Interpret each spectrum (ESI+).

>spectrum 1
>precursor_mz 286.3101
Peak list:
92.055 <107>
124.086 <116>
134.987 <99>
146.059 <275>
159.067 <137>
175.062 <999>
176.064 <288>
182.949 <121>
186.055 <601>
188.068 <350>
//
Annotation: Unknown. Observed at 9.8 min.

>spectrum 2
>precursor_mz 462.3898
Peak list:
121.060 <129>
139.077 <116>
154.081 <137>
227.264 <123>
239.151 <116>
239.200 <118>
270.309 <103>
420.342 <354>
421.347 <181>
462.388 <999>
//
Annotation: Tentative composition C27H53NNaO3+. Another ion of the same compound would help confirm this. Observed at 10.5 min.

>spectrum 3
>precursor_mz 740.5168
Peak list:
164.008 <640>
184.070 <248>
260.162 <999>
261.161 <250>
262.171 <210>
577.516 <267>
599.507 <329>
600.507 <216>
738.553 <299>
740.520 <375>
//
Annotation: Tentatively the lipid PE 36:4 (C41H74NO8P, [M+H]+). This scan alone may not settle the call. Confidence 0.67. Observed at 10.9 min.
Peak assignments: 740.520 precursor; 600.507 C35H71NO4P+ (C6H4O4 lost); 577.516 C37H69O4+ (C4H6NO4P lost)

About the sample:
Study organism: Homo sapiens
Acquired on: maXis
Preparation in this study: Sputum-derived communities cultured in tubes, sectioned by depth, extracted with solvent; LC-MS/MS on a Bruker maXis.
Run details: material: sputum culture section
Title: 3D WinCF Tubes
Tags: cystic fibrosis
Accession: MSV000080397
